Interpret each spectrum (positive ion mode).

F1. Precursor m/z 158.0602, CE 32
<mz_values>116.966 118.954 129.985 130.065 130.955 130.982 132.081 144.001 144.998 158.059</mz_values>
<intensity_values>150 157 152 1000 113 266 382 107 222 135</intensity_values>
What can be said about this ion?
Ion formula C10H8NO+; adduct and structure open. May be an in-source fragment. The spectrum may be mixed. Elutes at 4.5 min.

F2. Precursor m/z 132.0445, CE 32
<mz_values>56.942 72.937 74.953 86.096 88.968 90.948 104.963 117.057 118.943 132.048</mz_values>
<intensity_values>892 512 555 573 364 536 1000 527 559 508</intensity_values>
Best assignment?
Formula: undetermined. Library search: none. The spectrum may be mixed. Elutes at 4.5 min.

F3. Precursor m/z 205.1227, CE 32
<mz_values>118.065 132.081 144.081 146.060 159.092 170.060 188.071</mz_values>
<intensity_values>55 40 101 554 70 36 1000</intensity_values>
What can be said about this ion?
Low-mass fragments fit 159.092 C10H11N2+, 144.081 C10H10N+. Formula: undetermined. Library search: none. The spectrum may be mixed. Elutes at 4.5 min.

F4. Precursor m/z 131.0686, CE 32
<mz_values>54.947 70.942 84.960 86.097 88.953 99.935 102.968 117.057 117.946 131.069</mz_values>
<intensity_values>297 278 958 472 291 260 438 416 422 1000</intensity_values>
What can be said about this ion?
Formula: undetermined. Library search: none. The spectrum may be mixed. Elutes at 4.5 min.

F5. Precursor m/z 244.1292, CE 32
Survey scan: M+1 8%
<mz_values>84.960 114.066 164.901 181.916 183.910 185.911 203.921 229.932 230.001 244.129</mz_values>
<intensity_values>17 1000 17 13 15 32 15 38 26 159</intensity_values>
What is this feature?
Low-mass fragments fit 114.066 C4H8N3O+. Ranked ion formulas (unconfirmed): C10H18N3O4+ (score 0.29, explains 39%). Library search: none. Elutes at 4.5 min.

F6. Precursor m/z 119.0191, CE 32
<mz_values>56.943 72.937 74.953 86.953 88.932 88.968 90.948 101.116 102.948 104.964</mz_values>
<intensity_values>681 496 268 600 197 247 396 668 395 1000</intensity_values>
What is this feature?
Reads as inorganic or metal-containing ion. Confidence 0.80. The spectrum may be mixed. Elutes at 4.5 min.

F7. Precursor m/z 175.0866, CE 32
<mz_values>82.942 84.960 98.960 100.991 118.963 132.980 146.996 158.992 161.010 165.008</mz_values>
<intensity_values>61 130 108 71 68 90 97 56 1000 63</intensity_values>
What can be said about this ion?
Ion formula C10H11N2O+; adduct and structure open. May be an in-source fragment. Much of the strong signal is not assigned to this ion. The spectrum may be mixed. Elutes at 4.5 min.

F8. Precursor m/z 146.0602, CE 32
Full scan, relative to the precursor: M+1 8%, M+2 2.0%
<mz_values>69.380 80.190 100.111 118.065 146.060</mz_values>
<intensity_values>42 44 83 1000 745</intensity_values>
<annotation>"" "" "" "C8H8N+" "C9H8NO+ precursor"</annotation>
Best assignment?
Ion formula C9H8NO+; adduct and structure open. A better scan would help confirm this. Confidence 0.98. Elutes at 4.5 min.

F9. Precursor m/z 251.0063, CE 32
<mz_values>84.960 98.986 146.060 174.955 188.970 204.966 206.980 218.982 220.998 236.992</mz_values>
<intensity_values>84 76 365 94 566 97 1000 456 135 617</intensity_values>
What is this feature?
Reads as inorganic or metal-containing ion. Confidence 0.80. The spectrum may be mixed. Elutes at 4.5 min.

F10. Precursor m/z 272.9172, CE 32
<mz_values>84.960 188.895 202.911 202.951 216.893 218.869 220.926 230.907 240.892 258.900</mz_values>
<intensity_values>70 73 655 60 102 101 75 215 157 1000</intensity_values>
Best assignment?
Reads as inorganic or metal-containing ion. Confidence 0.80. Elutes at 4.6 min.

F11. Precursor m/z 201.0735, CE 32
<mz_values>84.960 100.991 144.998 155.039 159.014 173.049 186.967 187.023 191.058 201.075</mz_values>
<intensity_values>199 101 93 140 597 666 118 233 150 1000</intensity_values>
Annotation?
Reads as calcium adduct ion (CaC7H17N2S+). Confidence 0.52. The spectrum may be mixed. Elutes at 4.6 min.

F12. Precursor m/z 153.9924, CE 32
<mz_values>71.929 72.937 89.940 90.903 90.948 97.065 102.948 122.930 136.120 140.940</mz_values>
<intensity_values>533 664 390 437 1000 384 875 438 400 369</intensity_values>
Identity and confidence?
Reads as inorganic or metal-containing ion. Confidence 0.80. The spectrum may be mixed. Elutes at 4.6 min.

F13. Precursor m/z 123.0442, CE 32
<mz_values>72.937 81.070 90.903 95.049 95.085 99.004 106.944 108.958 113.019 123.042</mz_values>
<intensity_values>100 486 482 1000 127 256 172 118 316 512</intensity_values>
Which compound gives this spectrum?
Neutral losses: CO to 95.049. Low-mass fragments fit 95.049 C6H7O+. Formula: undetermined. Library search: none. The spectrum may be mixed. Elutes at 4.6 min.

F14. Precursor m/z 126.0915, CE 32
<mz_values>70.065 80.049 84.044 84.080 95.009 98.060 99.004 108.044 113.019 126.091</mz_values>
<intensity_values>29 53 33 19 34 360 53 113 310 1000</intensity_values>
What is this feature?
Ion formula probably C7H12NO+. May be an in-source fragment. The spectrum may be mixed. Elutes at 4.6 min.

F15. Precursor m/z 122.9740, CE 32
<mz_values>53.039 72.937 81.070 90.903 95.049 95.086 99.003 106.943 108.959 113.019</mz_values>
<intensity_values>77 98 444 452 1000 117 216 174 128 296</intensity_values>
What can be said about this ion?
Formula: undetermined. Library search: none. The spectrum may be mixed. Elutes at 4.6 min.

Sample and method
Source: Homo sapiens
Acquired on: Thermo Q Exactive HF-X Orbitrap
Material: NIST SRM 1950 blood plasma
Run type: standard
This injection: chromatography: Reversed phase; Acquity UPLC HSS T3 C18 (100 x 2.1mm, 1.8um)
Study: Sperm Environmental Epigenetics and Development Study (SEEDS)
